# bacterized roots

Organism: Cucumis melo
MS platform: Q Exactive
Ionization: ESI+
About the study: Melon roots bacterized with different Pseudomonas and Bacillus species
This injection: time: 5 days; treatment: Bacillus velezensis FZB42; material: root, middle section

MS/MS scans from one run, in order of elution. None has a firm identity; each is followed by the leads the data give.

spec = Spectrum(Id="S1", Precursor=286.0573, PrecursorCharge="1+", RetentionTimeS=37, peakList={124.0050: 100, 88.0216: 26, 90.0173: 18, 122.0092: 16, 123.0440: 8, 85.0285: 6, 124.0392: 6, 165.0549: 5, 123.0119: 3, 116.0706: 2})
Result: Precursor loses C6H10O5 to 124.0050. By mass alone: 124.0392 C6H6NO2+, 123.0440 C7H7O2+, 85.0285 C4H5O2+.

spec = Spectrum(Id="S2", Precursor=236.1127, PrecursorCharge="1+", RetentionTimeS=38, peakList={159.0653: (100, "C7H11O4+ (C2H7NO2 lost)"), 130.0499: 18, 107.0491: (13, "C7H7O+"), 130.0855: 3})
Result: Tentatively triacetin, CC(=O)OCC(COC(C)=O)OC(C)=O or a related isomer (C9H14O6, [M+NH4]+). Confidence 0.52.
Candidates for C9H14O6 [M+NH4]+, with the chance of each: 41% triacetin, CC(=O)OCC(COC(C)=O)OC(C)=O; 59% something else

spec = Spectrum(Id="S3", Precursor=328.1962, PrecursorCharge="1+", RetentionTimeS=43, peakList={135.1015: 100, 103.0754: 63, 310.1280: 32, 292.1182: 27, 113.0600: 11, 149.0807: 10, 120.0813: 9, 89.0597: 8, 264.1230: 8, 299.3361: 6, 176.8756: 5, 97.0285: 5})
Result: By mass alone: 135.1015 C6H15O3+, 120.0813 C8H10N+, 113.0600 C6H9O2+, 103.0754 C5H11O2+, 97.0285 C5H5O2+, 89.0597 C4H9O2+.

spec = Spectrum(Id="S4", Precursor=267.1341, PrecursorCharge="1+", RetentionTimeS=44, peakList={121.0648: (100, "C8H9O+"), 250.1073: (23, "C13H16NO4+ (NH3 lost)"), 138.0912: (22, "C8H12NO+"), 130.0498: (19, "C5H8NO3+"), 267.1338: (14, "C13H19N2O4+ precursor"), 84.0445: (12, "C4H6NO+"), 221.1287: (7, "C12H17N2O2+ (CH2O2 lost)"), 107.0489: (5, "C7H7O+ hydroxybenzyl"), 144.0654: 3})
Result: Likely gamma-glutamyltyramine, NC(CCC(=O)NCCc1ccc(O)cc1)C(=O)O (C13H18N2O4, [M+H]+). Confidence 0.72.
Candidates for C13H18N2O4 [M+H]+, with the chance of each: 72% gamma-glutamyltyramine, NC(CCC(=O)NCCc1ccc(O)cc1)C(=O)O; 3% NC(=O)CCC(NCCc1ccc(O)cc1)C(=O)O; 25% something else

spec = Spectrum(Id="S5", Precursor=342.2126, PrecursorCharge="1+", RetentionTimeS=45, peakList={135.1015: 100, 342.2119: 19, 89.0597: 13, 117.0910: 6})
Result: Ranked ion formulas (unconfirmed): C14H32NO8+ (72% of fragment height). If right, neutral C14H28O8, [M+NH4]+. If C14H32NO8+: assigned ions: 135.1015 C6H15O3+, 117.0910 C6H13O2+, 89.0597 C4H9O2+.

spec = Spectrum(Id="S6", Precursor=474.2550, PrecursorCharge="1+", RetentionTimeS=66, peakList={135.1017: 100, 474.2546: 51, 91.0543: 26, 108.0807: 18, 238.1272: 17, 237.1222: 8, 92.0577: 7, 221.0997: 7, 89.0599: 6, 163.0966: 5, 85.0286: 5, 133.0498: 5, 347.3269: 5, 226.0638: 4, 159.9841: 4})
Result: By mass alone: 163.0966 C7H15O4+, 135.1017 C6H15O3+, 108.0807 C7H10N+, 91.0543 C7H7+, 89.0599 C4H9O2+. Commonly read as 91.0543 (benzyl or tropylium), though other structures fit.

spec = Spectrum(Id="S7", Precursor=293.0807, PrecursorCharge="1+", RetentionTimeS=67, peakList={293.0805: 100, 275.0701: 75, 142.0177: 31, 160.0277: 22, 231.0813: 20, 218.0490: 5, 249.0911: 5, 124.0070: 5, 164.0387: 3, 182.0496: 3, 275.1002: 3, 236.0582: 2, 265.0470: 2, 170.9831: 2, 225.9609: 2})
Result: Probably not a sample metabolite as such: calcium adduct ion, CaC12H17N2O4+. Confidence 0.71.

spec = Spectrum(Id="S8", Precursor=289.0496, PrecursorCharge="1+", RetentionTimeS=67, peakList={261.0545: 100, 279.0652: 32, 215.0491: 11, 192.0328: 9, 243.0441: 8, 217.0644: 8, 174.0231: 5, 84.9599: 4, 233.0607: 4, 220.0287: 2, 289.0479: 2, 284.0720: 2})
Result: Precursor loses CO to 261.0545, C2H2O3 to 215.0491.

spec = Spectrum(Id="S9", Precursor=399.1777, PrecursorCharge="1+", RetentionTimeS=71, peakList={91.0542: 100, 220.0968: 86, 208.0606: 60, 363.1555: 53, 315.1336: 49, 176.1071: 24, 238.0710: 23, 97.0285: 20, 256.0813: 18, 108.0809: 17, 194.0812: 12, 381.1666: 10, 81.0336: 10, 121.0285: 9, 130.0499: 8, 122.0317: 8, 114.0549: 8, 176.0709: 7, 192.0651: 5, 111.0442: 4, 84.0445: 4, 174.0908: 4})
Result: Reads as metal adduct ion. Confidence 0.61.

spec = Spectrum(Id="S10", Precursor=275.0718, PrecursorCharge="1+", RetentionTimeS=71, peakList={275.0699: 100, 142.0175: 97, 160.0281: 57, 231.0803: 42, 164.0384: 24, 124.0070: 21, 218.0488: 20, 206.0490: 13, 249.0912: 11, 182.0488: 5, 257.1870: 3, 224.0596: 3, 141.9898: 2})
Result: Probably not a sample metabolite as such: calcium adduct ion, CaC12H15N2O3+. Confidence 0.83.

spec = Spectrum(Id="S11", Precursor=229.1548, PrecursorCharge="1+", RetentionTimeS=75, peakList={116.0705: (100, "C5H10NO2+"), 170.0811: (57, "C8H12NO3+ (C3H9N lost)"), 86.0965: (56, "C5H12N+"), 229.1535: (13, "C11H21N2O3+ precursor"), 130.0497: (10, "C5H8NO3+ (C6H13N lost)"), 84.0444: (9, "C4H6NO+"), 100.0756: (5, "C5H10NO+"), 124.0757: 4, 142.0865: 3})
Result: Tentatively H-Ile-Pro-OH, CCC(C)C(N)C(=O)N1CCCC1C(=O)O or a related isomer (C11H20N2O3, [M+H]+). Confidence 0.58.
Candidates for C11H20N2O3 [M+H]+, with the chance of each: 13% H-Ile-Pro-OH, CCC(C)C(N)C(=O)N1CCCC1C(=O)O; 9% Leucylproline, CC(C)CC(N)C(=O)N1CCCC1C(=O)O; 78% something else

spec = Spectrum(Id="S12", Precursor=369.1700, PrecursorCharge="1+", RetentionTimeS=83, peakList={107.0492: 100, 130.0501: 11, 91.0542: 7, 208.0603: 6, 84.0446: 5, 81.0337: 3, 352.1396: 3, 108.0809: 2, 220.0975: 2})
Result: By mass alone: 130.0501 C5H8NO3+, 107.0492 C7H7O+, 91.0542 C7H7+, 84.0446 C4H6NO+.

spec = Spectrum(Id="S13", Precursor=316.2122, PrecursorCharge="1+", RetentionTimeS=86, peakList={316.2120: (100, "C16H30NO5+ precursor"), 216.1235: (93, "C10H18NO4+"), 159.0655: (26, "C7H11O4+"), 176.0916: (22, "C7H14NO4+"), 99.0441: (5, "C5H7O2+"), 115.0392: (4, "C5H7O3+"), 85.0648: 3, 84.0810: 3, 102.0910: 3, 269.3209: 2, 180.2106: 2, 106.0670: 2, 108.8792: 2})
Result: [M+H]+ of C16H29NO5; best candidate, uncertain: COC(=O)CCC(=O)OCCN1C(C)(C)CC(O)CC1(C)C. Confidence 0.65.
Candidates for C16H29NO5 [M+H]+, with the chance of each: 65% COC(=O)CCC(=O)OCCN1C(C)(C)CC(O)CC1(C)C; 6% C=C(CC(=O)OC)OOCCN1C(C)(C)CC(O)CC1(C)C; 3% COC(=O)CCC(=O)OCCN1C(C)(C)CCC(O)C1(C)C; 26% something else

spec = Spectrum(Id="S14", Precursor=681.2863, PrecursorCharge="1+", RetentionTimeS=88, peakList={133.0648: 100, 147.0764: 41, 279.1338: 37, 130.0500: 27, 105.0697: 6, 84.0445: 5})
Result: Ranked ion formulas (unconfirmed): C32H45N2O14+ (100% of fragment height). By mass alone: 147.0764 C5H11N2O3+, 130.0500 C5H8NO3+, 105.0697 C8H9+.

spec = Spectrum(Id="S15", Precursor=414.1338, PrecursorCharge="1+", RetentionTimeS=98, peakList={179.0486: 100, 107.0492: (55, "C7H7O+"), 162.0221: (46, "C5H8NO3S+"), 76.0218: (33, "C2H6NS+"), 308.0908: (19, "C10H18N3O6S+"), 233.0594: 17, 144.0116: (9, "C5H6NO2S+"), 116.0164: (7, "C4H6NOS+"), 130.0500: (6, "C5H8NO3+"), 85.0286: (4, "C4H5O2+"), 182.0629: (4, "C9H12NOS+"), 245.0592: 3, 285.0911: 3, 84.0445: 3, 145.0496: 3})
Result: Tentatively S-(4-Hydroxybenzyl)glutathione, NC(CCC(=O)NC(CSCc1ccc(O)cc1)C(=O)NCC(=O)O)C(=O)O or a related isomer (C17H23N3O7S, [M+H]+). Class: Carboxylic acids and derivatives. Confidence 0.65.
Candidates for C17H23N3O7S [M+H]+, with the chance of each: 17% S-(4-Hydroxybenzyl)glutathione, NC(CCC(=O)NC(CSCc1ccc(O)cc1)C(=O)NCC(=O)O)C(=O)O; 3% NC(CCC(=O)NC(CSCc1ccccc1O)C(=O)NCC(=O)O)C(=O)O; 80% something else

spec = Spectrum(Id="S16", Precursor=413.1400, PrecursorCharge="1+", RetentionTimeS=100, peakList={136.0618: (100, "C5H6N5+ protonated adenine"), 162.0412: (87, "C6H4N5O+"), 281.0992: (71, "C10H13N6O4+"), 120.0655: (17, "C4H10NO3+")})
Result: Likely N6-Threonylcarbamoyladenosine, CC(O)C(NC(=O)Nc1ncnc2c1ncn2C1OC(CO)C(O)C1O)C(=O)O (C15H20N6O8, [M+H]+). Class: Purine nucleosides. Confidence 0.76.
Candidates for C15H20N6O8 [M+H]+, with the chance of each: 76% N6-Threonylcarbamoyladenosine, CC(O)C(NC(=O)Nc1ncnc2c1ncn2C1OC(CO)C(O)C1O)C(=O)O; 24% something else

spec = Spectrum(Id="S17", Precursor=349.0901, PrecursorCharge="1+", RetentionTimeS=102, peakList={349.0891: (100, "C15H18NaO8+ precursor"), 185.0420: (58, "C6H10NaO5+"), 187.0366: (19, "C9H8NaO3+"), 182.9494: 3, 196.8090: 3, 75.1045: 2})
Result: Tentatively Coumaroyl Hexoside, O=C(C=Cc1ccc(O)cc1)OC1OC(CO)C(O)C(O)C1O or a related isomer (C15H18O8, [M+Na]+). Confidence 0.61.

spec = Spectrum(Id="S18", Precursor=398.2028, PrecursorCharge="1+", RetentionTimeS=105, peakList={85.0285: (100, "C4H5O2+"), 145.0496: (74, "C6H9O4+"), 97.0285: (70, "C5H5O2+"), 127.0390: (49, "C6H7O3+"), 133.0495: (45, "C5H9O4+"), 115.0390: (42, "C5H7O3+"), 163.0604: (20, "C6H11O5+"), 259.0811: 17, 241.0710: 14, 295.1023: (11, "C11H19O9+"), 109.0286: (10, "C6H5O2+"), 223.0609: 9, 201.1126: (7, "C10H17O4+"), 103.0391: (6, "C4H7O3+"), 91.0391: (6, "C3H7O3+"), 231.1237: 6, 81.0336: (5, "C5H5O+"), 193.0499: (5, "C10H9O4+"), 183.1017: (5, "C10H15O3+"), 123.0804: (4, "C8H11O+"), 199.0602: (4, "C9H11O5+"), 99.0442: (4, "C5H7O2+")})
Result: Tentatively C=C(C)CCOC1OC(COC2OCC(O)C(O)C2O)C(O)C(O)C1O or a related isomer (C16H28O10, [M+NH4]+). Confidence 0.52.
Candidates for C16H28O10 [M+NH4]+, with the chance of each: 8% C=C(C)CCOC1OC(COC2OCC(O)C(O)C2O)C(O)C(O)C1O; 5% C=C(C)CCOC1OC(COC2OC(CO)C(O)C2O)C(O)C(O)C1O; 5% CCC=CCOC1OC(COC2OCC(O)C(O)C2O)C(O)C(O)C1O; 82% something else

spec = Spectrum(Id="S19", Precursor=295.0416, PrecursorCharge="1+", RetentionTimeS=111, peakList={88.0216: (100, "C3H6NS+"), 122.0093: 79, 174.0398: 41, 156.0292: (18, "C6H6NO4+"), 88.0394: (14, "C3H6NO2+"), 128.0342: (10, "C5H6NO3+"), 146.0446: 2})
Result: Tentative composition C9H15N2O5S2+. This ion alone may not settle the call. Confidence 0.72.

spec = Spectrum(Id="S20", Precursor=317.0236, PrecursorCharge="1+", RetentionTimeS=111, peakList={196.0217: 100, 152.0320: (48, "C5H7NNaO3+"), 163.0359: 15, 317.0240: (15, "C9H14N2NaO5S2+ precursor"), 119.9938: (7, "C3H6NS2+"), 88.0216: 4, 110.0215: 4, 273.0349: 3, 102.0912: 3})
Result: Tentative composition C9H14N2NaO5S2+. Class: Carboxylic acids and derivatives. Confidence 0.73.

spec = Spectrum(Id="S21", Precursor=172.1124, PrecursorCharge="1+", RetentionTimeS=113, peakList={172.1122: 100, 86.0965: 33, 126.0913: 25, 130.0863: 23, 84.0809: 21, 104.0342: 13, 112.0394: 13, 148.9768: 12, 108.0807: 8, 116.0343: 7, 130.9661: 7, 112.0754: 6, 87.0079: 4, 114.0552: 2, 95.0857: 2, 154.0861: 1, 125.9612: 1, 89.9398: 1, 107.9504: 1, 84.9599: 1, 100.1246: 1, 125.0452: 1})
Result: Reads as inorganic or metal-containing ion. A better scan would help confirm this. Confidence 0.78.

spec = Spectrum(Id="S22", Precursor=462.2339, PrecursorCharge="1+", RetentionTimeS=114, peakList={107.0492: (100, "C7H7O+"), 133.0650: (21, "C9H9O+"), 398.0492: 3})
Result: Tentative composition C21H36NO10+. A better scan would help confirm this. Confidence 0.79.
